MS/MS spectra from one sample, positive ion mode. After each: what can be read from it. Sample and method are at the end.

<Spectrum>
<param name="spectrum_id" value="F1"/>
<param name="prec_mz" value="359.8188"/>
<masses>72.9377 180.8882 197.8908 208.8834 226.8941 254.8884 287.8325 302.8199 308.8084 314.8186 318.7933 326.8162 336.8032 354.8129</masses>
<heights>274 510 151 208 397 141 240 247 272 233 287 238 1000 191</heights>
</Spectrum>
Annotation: Likely inorganic or metal-containing ion. Estimated probability 0.80. Retention time: 0.4 min. CE 57.

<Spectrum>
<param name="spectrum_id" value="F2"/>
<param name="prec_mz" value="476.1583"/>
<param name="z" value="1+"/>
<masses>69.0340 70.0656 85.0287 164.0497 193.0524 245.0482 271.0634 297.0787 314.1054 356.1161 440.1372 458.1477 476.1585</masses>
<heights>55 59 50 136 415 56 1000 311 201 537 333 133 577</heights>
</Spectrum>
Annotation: Mass differences fit H2O to 458.1477, 2 H2O to 440.1372, C6H10O5 to 314.1054. Fragments with one fitting formula: 70.0656 C4H8N+, 69.0340 C4H5O+. Candidate ion formulas, none certain: C23H27ClN3O6+ (97% of fragment height). Retention time: 0.9 min. CE 57.

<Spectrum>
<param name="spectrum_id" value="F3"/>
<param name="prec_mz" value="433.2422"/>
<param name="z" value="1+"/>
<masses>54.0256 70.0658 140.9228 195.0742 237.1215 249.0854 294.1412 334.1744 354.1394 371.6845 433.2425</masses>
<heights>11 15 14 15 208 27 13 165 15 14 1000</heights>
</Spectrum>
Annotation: Likely formula C20H34N4O5 ([M+Na]+, ion C20H34N4NaO5+). Estimated probability 0.88. Retention time: 1.0 min. CE 57.
Fragment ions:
70.0658: C4H8N+
195.0742: C7H12N2NaO3+
237.1215: C10H18N2NaO3+
249.0854: C10H14N2NaO4+
334.1744: C15H25N3NaO4+
433.2425: precursor

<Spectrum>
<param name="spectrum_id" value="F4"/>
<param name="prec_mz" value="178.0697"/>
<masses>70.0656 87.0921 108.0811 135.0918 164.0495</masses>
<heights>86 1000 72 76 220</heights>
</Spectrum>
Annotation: Fragments with one fitting formula: 108.0811 C7H10N+, 70.0656 C4H8N+. The spectrum may be mixed. Retention time: 1.1 min. CE 57.

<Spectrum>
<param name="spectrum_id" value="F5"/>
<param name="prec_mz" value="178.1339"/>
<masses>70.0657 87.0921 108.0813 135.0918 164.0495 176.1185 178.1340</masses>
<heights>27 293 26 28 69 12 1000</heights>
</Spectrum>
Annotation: Best ion formula, uncertain: C10H16N3+. Estimated probability 0.74. Retention time: 1.2 min. CE 57.
Fragment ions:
70.0657: C4H8N+
87.0921: C4H11N2+
108.0813: C7H10N+
135.0918: C8H11N2+
178.1340: precursor
Ranked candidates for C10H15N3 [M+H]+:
3-piperazin-1-yl-2-azabicyclo[4.1.0]hepta-2,4-diene, C1=CC2CC2N=C1N1CCNCC1 (0.13)
N-[(Z)-but-1-en-3-ynyl]-1-piperazin-1-ylethanimine, C#CC=CN=C(C)N1CCNCC1 (0.11)
1-[(1R)-3-isocyanocyclopent-2-en-1-yl]piperazine, [C-]#[N+]C1=CC(N2CCNCC2)CC1 (0.06)
other (0.70)

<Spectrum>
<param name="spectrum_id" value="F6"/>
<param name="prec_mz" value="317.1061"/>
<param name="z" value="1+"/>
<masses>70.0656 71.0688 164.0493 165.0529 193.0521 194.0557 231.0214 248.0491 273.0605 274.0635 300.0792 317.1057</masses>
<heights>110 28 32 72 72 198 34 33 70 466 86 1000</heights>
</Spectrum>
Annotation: Mass differences fit NH3 to 300.0792. Fragments with one fitting formula: 70.0656 C4H8N+. Retention time: 1.3 min. CE 57.

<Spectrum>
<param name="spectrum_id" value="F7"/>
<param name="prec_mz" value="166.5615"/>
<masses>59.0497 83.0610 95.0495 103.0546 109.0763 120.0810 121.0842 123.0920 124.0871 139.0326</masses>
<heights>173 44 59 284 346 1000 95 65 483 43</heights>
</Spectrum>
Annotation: Not annotated. The spectrum may be mixed. Retention time: 1.3 min. CE 57.

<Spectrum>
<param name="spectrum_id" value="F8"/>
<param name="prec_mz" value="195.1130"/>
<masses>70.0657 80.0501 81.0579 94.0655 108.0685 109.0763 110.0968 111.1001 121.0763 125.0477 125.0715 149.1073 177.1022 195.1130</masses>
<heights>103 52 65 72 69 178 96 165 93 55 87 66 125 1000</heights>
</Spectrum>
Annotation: Likely formula C10H14N2O2 ([M+H]+, ion C10H15N2O2+). Estimated probability 0.70. The spectrum may be mixed. Retention time: 1.7 min. CE 57.
Fragment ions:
70.0657: C4H8N+
80.0501: C5H6N+
94.0655: C6H8N+
108.0685: C6H8N2+•
109.0763: C6H9N2+
110.0968: C7H12N+
121.0763: C7H9N2+
125.0477: C6H7NO2+•
125.0715: C6H9N2O+
149.1073: C9H13N2+
177.1022: C10H13N2O+
195.1130: precursor
Ranked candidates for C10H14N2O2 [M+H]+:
4-[(3-methyl-4-pyridinyl)amino]butanoic acid, Cc1cnccc1NCCCC(=O)O (0.18)
Cc1ccc(NCCCC(=O)O)cn1 (in silico) (0.04)
other (0.78)

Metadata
Mass spectrometer: Thermo Q Exactive HF hybrid Orbitrap
Run type: medium control
Medium: Brain Heart Infusion
Dose: 20 µM
Material: bacterial growth medium
Run details: sample source: bacterial growth media; factor: Amoxapine
Study: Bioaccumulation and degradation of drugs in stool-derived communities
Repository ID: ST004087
